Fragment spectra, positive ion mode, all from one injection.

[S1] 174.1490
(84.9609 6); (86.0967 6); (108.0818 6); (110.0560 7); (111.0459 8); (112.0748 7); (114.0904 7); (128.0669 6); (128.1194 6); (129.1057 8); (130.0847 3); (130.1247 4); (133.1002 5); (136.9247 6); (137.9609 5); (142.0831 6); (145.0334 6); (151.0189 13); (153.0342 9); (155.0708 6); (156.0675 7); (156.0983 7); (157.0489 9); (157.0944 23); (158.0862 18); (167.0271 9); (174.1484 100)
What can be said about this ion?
Ion formula probably C9H20NO2+. RT 37 s.

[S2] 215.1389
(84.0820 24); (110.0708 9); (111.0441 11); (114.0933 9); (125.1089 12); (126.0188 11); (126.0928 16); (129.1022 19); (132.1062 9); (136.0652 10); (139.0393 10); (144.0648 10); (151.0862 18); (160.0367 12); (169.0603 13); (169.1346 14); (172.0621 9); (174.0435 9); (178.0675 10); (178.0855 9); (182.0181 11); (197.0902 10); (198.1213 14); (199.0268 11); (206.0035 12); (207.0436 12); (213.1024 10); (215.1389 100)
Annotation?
Precursor loses CH2O2 to 169.1346. Ion formula probably C10H19N2O3+. This spectrum alone may not be enough to confirm it. RT 39 s.

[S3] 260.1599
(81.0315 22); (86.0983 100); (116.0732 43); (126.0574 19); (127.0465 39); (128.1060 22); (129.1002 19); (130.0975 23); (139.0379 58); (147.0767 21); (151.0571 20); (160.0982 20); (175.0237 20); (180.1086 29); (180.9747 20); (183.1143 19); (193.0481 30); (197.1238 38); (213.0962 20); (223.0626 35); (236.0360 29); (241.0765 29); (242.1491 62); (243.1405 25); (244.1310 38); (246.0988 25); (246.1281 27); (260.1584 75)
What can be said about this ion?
Precursor loses H2O to 242.1491. Low-mass fragments fit 147.0767 C5H11N2O3+, 130.0975 C5H12N3O+. RT 40 s.

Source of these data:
Source: Mus musculus
Instrument: Bruker impact HD (Q-TOF)
Time: embryonic day 17.5
Material: cecum
Title: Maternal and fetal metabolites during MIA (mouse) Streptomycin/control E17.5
